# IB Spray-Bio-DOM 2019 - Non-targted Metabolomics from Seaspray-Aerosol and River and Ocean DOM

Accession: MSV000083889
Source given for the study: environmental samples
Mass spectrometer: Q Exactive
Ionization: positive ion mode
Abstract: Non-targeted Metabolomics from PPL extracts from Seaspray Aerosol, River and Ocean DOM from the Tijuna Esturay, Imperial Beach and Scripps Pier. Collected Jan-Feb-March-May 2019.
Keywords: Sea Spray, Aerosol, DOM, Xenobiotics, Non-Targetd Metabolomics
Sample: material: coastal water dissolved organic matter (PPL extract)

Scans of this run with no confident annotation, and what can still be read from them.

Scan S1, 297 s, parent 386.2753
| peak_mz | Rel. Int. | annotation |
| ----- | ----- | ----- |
| 103.075 | 100 | C5H11O2+ |
| 147.102 | 41 | C7H15O3+ |
| 89.060 | 14 | C4H9O2+ |
| 369.249 | 6 | C17H37O8+ loss of NH3 |
| 133.086 | 5 |  |
| 117.091 | 5 | C6H13O2+ |
| 87.044 | 3 |  |
| 191.128 | 3 |  |
| 209.138 | 3 |  |
| 161.118 | 2 |  |
Interpretation: [M+NH4]+ of C17H36O8; a weak lead is 1,3-bis[2-[2-(2-methoxyethoxy)ethoxy]ethoxy]propane, COCCOCCOCCOCCCOCCOCCOCCOC or something close to it. Class: Organooxygen compounds.

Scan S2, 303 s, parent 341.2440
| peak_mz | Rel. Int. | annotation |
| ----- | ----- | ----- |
| 341.244 | 100 | precursor |
| 161.107 | 15 | C10H13N2+ |
| 175.123 | 13 | C11H15N2+ |
| 206.142 | 10 | C12H18N2O+• |
| 235.144 | 6 |  |
| 188.131 | 6 |  |
| 190.147 | 5 | C12H18N2+• |
| 189.139 | 5 |  |
| 147.092 | 4 | C9H11N2+ |
| 264.183 | 4 | C15H24N2O2+• |
Interpretation: [M+H]+ of C18H32N2O4; a weak lead is CC(O)CN(CC(C)O)c1cccc(N(CC(C)O)CC(C)O)c1 or something close to it.
Structure candidates for C18H32N2O4 [M+H]+, most likely first: CC(O)CN(CC(C)O)c1cccc(N(CC(C)O)CC(C)O)c1, p=0.29; CC(O)CN(CC(C)O)c1ccc(N(CC(C)O)CC(C)O)cc1, p=0.05; none of these, p=0.66

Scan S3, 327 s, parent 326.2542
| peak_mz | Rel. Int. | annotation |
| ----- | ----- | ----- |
| 117.091 | 100 | C6H13O2+ |
| 309.228 | 35 | C15H33O6+ loss of NH3 |
| 175.133 | 31 | C9H19O3+ |
| 115.076 | 7 | C6H11O2+ |
| 233.175 | 6 | C12H25O4+ loss of C3H11NO2 |
| 126.091 | 5 |  |
| 193.144 | 5 | C9H21O4+ |
| 99.081 | 5 | C6H11O+ |
| 101.096 | 2 |  |
| 251.184 | 2 |  |
Interpretation: [M+NH4]+ of C15H32O6; a weak lead is PPG (5), CC(O)COC(C)COC(C)COC(C)COC(C)CO or something close to it.
Structure candidates for C15H32O6 [M+NH4]+, most likely first: PPG (5), CC(O)COC(C)COC(C)COC(C)COC(C)CO, p=0.33; OCCCOCCCOCCCOCCCOCCCO, p=0.22; CC(O)COCC(C)OCC(C)OCC(C)OCC(C)O (in silico), p=0.06; CC(O)COC(C)COCC(C)OCC(C)OCC(C)O, p=0.04; CC(O)COCC(C)OC(C)COCC(C)OC(C)CO, p=0.03; none of these, p=0.32

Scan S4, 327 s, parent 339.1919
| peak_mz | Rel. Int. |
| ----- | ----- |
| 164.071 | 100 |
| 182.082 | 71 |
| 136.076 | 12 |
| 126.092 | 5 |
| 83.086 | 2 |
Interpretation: Ranked ion formulas (unconfirmed): C17H27N2O5+, score 0.89. Top candidate: [M+H]+ of C17H26N2O5. If C17H27N2O5+: fragment formulas: 182.082 C9H12NO3+, 164.071 C9H10NO2+, 136.076 C8H10NO+, 126.092 C7H12NO+.

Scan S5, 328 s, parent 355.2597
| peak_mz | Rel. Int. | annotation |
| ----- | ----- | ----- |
| 355.260 | 100 | precursor |
| 175.123 | 32 | C11H15N2+ |
| 220.157 | 16 | C13H20N2O+• |
| 261.197 | 16 | C16H25N2O+ loss of C3H10O3 |
| 176.107 | 11 | C11H14NO+ |
| 202.147 | 10 |  |
| 279.207 | 10 | C16H27N2O2+ loss of C3H8O2 |
| 191.118 | 9 | C11H15N2O+ |
| 203.155 | 9 |  |
| 246.173 | 8 |  |
Interpretation: [M+H]+ of C19H34N2O4; a weak lead is Cc1cccc(N(CC(C)O)CC(C)O)c1N(CC(C)O)CC(C)O or something close to it. Class: Benzene and substituted derivatives.
Structure candidates for C19H34N2O4 [M+H]+, most likely first: Cc1cccc(N(CC(C)O)CC(C)O)c1N(CC(C)O)CC(C)O, p=0.33; Cc1ccc(N(CC(C)O)CC(C)O)cc1N(CC(C)O)CC(C)O, p=0.05; none of these, p=0.62

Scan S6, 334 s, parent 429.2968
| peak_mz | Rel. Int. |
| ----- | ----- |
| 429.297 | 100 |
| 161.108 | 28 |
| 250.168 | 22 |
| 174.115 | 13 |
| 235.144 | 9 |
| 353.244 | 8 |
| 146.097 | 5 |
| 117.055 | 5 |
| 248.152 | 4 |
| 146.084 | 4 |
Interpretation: Small ions: 161.108 C10H13N2+, 146.097 C10H12N+, 117.055 C5H9O3+. Ranked ion formulas (unconfirmed): C22H41N2O6+, score 0.20.

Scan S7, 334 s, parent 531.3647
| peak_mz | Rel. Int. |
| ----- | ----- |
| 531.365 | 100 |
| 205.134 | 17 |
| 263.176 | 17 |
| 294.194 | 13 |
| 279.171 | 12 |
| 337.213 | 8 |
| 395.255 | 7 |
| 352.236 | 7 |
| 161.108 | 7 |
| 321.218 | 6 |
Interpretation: Small ions: 161.108 C10H13N2+.

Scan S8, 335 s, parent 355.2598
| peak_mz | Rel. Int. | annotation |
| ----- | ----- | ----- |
| 355.260 | 100 | precursor |
| 175.123 | 35 | C11H15N2+ |
| 220.157 | 17 | C13H20N2O+• |
| 261.196 | 15 | C16H25N2O+ loss of C3H10O3 |
| 279.207 | 12 | C16H27N2O2+ loss of C3H8O2 |
| 202.147 | 10 |  |
| 131.070 | 10 | C6H11O3+ |
| 203.155 | 9 |  |
| 246.173 | 9 |  |
| 191.118 | 8 | C11H15N2O+ |
Interpretation: [M+H]+ of C19H34N2O4; a weak lead is Cc1cccc(N(CC(C)O)CC(C)O)c1N(CC(C)O)CC(C)O or something close to it.
Structure candidates for C19H34N2O4 [M+H]+, most likely first: Cc1cccc(N(CC(C)O)CC(C)O)c1N(CC(C)O)CC(C)O, p=0.33; Cc1ccc(N(CC(C)O)CC(C)O)cc1N(CC(C)O)CC(C)O, p=0.05; none of these, p=0.62

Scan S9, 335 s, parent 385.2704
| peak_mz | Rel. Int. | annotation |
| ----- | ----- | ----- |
| 385.270 | 100 | precursor |
| 161.107 | 30 | C10H13N2+ |
| 206.142 | 23 | C12H18N2O+• |
| 188.131 | 13 | C12H16N2+• |
| 309.217 | 11 | C17H29N2O3+ loss of C3H8O2 |
| 175.123 | 8 | C11H15N2+ |
| 235.144 | 7 |  |
| 117.055 | 7 | C5H9O3+ |
| 250.168 | 5 | C14H22N2O2+• |
| 174.115 | 5 | C11H14N2+• |
Interpretation: Best ion formula, uncertain: C20H37N2O5+.

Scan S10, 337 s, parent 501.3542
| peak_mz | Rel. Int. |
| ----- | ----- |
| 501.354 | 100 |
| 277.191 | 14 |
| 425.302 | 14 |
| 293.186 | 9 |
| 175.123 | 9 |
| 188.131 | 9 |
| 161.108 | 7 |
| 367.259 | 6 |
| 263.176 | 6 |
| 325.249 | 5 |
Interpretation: Small ions: 161.108 C10H13N2+.

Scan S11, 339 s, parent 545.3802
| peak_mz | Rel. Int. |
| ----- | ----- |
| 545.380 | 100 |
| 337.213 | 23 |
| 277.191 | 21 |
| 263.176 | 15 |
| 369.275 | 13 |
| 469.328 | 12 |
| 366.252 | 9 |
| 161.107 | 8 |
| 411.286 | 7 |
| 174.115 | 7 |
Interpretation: Small ions: 161.107 C10H13N2+.

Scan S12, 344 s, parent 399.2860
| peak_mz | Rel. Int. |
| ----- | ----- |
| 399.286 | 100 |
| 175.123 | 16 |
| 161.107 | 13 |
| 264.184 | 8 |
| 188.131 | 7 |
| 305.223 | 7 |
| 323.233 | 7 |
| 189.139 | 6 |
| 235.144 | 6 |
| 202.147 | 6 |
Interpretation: Small ions: 161.107 C10H13N2+. Ranked ion formulas (unconfirmed): C21H39N2O5+, score 0.35.

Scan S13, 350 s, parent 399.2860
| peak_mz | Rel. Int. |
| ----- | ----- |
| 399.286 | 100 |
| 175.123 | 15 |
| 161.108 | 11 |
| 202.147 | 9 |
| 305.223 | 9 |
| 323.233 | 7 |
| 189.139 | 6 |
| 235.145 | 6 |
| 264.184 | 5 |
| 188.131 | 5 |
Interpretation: Small ions: 161.108 C10H13N2+. Ranked ion formulas (unconfirmed): C21H39N2O5+, score 0.38.

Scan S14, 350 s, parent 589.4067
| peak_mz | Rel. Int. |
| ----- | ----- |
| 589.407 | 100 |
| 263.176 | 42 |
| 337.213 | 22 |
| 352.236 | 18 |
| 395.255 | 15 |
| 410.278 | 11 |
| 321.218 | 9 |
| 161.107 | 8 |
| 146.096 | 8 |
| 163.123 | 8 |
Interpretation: Small ions: 163.123 C10H15N2+, 161.107 C10H13N2+, 146.096 C10H12N+.

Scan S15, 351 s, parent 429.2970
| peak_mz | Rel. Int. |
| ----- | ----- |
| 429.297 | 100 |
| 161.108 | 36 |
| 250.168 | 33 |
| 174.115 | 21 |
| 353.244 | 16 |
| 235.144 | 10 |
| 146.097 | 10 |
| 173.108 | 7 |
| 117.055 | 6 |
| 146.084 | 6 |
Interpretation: Small ions: 173.108 C11H13N2+, 161.108 C10H13N2+, 146.097 C10H12N+, 117.055 C5H9O3+. Ranked ion formulas (unconfirmed): C22H41N2O6+, score 0.11.

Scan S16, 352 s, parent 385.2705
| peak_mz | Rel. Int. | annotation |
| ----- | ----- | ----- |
| 385.270 | 100 | precursor |
| 161.108 | 23 | C10H13N2+ |
| 188.131 | 15 | C12H16N2+• |
| 250.168 | 13 | C14H22N2O2+• |
| 235.145 | 11 |  |
| 175.123 | 11 | C11H15N2+ |
| 117.055 | 10 | C5H9O3+ |
| 309.218 | 10 | C17H29N2O3+ loss of C3H8O2 |
| 267.207 | 8 | C15H27N2O2+ |
| 206.142 | 7 | C12H18N2O+• |
Interpretation: Best ion formula, uncertain: C20H37N2O5+.

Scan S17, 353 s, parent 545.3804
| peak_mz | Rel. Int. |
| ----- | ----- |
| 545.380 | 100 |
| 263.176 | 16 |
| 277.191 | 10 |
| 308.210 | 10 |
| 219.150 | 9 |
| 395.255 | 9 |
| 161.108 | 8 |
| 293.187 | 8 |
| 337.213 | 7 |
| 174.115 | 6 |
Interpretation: Small ions: 161.108 C10H13N2+.

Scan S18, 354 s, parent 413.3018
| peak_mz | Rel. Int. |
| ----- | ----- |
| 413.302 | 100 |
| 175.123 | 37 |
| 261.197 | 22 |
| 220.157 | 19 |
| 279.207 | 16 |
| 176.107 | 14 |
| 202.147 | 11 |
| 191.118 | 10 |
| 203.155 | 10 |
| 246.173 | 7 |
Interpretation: Ranked ion formulas (unconfirmed): C22H41N2O5+, score 0.88. Top candidate: [M+H]+ of C22H40N2O5. If C22H41N2O5+: fragments: 279.207 C16H27N2O2+, 203.155 C13H19N2+, 191.118 C11H15N2O+, 176.107 C11H14NO+, 175.123 C11H15N2+.

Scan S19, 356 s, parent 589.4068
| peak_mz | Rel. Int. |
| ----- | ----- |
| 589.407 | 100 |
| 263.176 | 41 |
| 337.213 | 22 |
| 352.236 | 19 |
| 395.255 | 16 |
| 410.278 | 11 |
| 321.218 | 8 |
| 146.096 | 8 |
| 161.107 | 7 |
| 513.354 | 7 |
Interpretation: Small ions: 161.107 C10H13N2+, 146.096 C10H12N+.

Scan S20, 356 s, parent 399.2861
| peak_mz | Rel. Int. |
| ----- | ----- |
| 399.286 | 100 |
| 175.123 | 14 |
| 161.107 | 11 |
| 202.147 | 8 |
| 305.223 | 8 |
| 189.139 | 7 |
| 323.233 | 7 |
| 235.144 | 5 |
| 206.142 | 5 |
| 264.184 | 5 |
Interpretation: Small ions: 161.107 C10H13N2+. Ranked ion formulas (unconfirmed): C21H39N2O5+, score 0.37.

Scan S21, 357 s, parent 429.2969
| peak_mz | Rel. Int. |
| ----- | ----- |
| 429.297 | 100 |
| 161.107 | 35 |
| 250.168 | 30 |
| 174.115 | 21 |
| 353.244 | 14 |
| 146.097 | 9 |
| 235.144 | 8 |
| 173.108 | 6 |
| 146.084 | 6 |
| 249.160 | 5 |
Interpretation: Small ions: 173.108 C11H13N2+, 161.107 C10H13N2+, 146.097 C10H12N+. Ranked ion formulas (unconfirmed): C22H41N2O6+, score 0.44.

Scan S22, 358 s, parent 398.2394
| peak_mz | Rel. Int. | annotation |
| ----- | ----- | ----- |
| 131.070 | 100 | C6H11O3+ |
| 117.055 | 27 | C5H9O3+ |
| 103.076 | 13 | C5H11O2+ |
| 87.044 | 10 | C4H7O2+ |
| 115.076 | 7 | C6H11O2+ |
| 117.091 | 6 | C6H13O2+ |
| 189.112 | 5 | C9H17O4+ |
| 175.097 | 2 |  |
| 89.060 | 2 |  |
Interpretation: Ion C17H36NO9+, likely [M+NH4]+ of C17H32O9; structure open. Class: Carboxylic acids and derivatives.

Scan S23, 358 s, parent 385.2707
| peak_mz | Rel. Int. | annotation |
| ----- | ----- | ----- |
| 385.270 | 100 | precursor |
| 175.123 | 22 | C11H15N2+ |
| 161.108 | 20 | C10H13N2+ |
| 250.168 | 14 | C14H22N2O2+• |
| 309.218 | 13 | C17H29N2O3+ loss of C3H8O2 |
| 188.131 | 11 | C12H16N2+• |
| 160.100 | 9 | C10H12N2+• |
| 147.092 | 9 | C9H11N2+ |
| 251.176 | 9 | C14H23N2O2+ |
| 235.144 | 9 |  |
Interpretation: Best ion formula, uncertain: C20H37N2O5+.

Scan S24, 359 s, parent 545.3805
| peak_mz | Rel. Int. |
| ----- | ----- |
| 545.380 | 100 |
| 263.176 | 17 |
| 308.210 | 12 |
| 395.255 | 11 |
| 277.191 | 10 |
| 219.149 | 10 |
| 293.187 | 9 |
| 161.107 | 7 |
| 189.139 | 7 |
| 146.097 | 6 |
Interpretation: Ranked ion formulas (unconfirmed): C28H53N2O8+, score 0.81. Top candidate: [M+H]+ of C28H52N2O8. If C28H53N2O8+: fragments: 293.187 C16H25N2O3+, 277.191 C16H25N2O2+, 263.176 C15H23N2O2+, 219.149 C13H19N2O+, 189.139 C12H17N2+, 161.107 C10H13N2+, 146.097 C10H12N+.

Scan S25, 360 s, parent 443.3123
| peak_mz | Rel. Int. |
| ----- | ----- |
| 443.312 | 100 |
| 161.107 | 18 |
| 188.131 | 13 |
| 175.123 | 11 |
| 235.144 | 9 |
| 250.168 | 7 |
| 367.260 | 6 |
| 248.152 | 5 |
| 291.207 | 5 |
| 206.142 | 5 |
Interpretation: Ranked ion formulas (unconfirmed): C23H43N2O6+, score 0.89. Top candidate: [M+H]+ of C23H42N2O6. If C23H43N2O6+: fragments: 367.260 C20H35N2O4+, 235.144 C13H19N2O2+, 175.123 C11H15N2+, 161.107 C10H13N2+.

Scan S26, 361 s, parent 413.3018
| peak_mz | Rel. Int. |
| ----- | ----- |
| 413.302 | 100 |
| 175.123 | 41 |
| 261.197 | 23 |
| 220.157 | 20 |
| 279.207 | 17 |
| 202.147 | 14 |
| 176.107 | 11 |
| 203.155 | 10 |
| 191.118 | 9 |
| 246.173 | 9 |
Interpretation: Ranked ion formulas (unconfirmed): C22H41N2O5+, score 0.32.

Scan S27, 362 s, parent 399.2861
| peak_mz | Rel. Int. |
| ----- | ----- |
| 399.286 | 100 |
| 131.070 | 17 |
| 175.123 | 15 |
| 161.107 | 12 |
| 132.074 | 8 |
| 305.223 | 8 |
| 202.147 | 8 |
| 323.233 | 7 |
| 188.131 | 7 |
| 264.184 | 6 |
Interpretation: Small ions: 161.107 C10H13N2+, 131.070 C6H11O3+. Ranked ion formulas (unconfirmed): C21H39N2O5+, score 0.23.

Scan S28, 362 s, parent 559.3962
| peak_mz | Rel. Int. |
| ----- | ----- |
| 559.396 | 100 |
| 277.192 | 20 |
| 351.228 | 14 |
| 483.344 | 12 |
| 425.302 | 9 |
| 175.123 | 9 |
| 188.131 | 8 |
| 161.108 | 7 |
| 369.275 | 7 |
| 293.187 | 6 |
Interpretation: Small ions: 161.108 C10H13N2+. Ranked ion formulas (unconfirmed): C29H55N2O8+, score 0.48.

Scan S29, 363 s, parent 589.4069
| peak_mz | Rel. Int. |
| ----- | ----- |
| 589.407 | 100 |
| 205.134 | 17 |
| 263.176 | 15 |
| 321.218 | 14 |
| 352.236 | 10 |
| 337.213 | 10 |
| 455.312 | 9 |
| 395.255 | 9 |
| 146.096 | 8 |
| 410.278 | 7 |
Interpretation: Small ions: 146.096 C10H12N+.

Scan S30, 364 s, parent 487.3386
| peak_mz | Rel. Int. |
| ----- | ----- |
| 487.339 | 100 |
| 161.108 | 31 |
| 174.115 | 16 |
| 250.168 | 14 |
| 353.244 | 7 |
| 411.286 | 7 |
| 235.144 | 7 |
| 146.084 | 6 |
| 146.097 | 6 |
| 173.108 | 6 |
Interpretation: Ranked ion formulas (unconfirmed): C25H47N2O7+, score 0.63. If C25H47N2O7+: main product ions: 411.286 C22H39N2O5+, 353.244 C19H33N2O4+, 235.144 C13H19N2O2+, 173.108 C11H13N2+, 161.108 C10H13N2+, 146.097 C10H12N+.

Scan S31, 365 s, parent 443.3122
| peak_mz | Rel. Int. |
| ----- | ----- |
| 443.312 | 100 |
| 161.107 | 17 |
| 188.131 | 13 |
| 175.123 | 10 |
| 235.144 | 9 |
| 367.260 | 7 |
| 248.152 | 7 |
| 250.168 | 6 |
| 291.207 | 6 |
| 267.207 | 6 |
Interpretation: Ranked ion formulas (unconfirmed): C23H43N2O6+, score 0.88. Top candidate: [M+H]+ of C23H42N2O6. If C23H43N2O6+: main product ions: 367.260 C20H35N2O4+, 267.207 C15H27N2O2+, 235.144 C13H19N2O2+, 175.123 C11H15N2+, 161.107 C10H13N2+.

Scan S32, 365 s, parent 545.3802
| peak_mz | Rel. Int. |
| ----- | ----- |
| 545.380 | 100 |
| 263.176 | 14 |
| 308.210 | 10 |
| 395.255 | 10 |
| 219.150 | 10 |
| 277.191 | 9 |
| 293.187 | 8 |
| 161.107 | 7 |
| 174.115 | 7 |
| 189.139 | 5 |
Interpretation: Small ions: 161.107 C10H13N2+.

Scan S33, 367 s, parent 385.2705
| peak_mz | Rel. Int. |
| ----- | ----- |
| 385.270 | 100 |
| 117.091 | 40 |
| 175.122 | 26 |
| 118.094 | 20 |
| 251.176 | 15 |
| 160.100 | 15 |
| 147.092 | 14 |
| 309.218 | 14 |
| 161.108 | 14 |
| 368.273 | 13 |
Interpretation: Small ions: 161.108 C10H13N2+, 147.092 C9H11N2+, 117.091 C6H13O2+.

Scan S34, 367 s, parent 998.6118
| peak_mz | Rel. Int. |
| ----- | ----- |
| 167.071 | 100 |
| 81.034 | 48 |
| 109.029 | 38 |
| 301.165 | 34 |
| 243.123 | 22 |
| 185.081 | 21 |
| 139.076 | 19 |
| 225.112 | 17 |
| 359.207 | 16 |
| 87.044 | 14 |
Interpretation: Small ions: 167.071 C9H11O3+, 139.076 C8H11O2+, 109.029 C6H5O2+, 87.044 C4H7O2+, 81.034 C5H5O+.
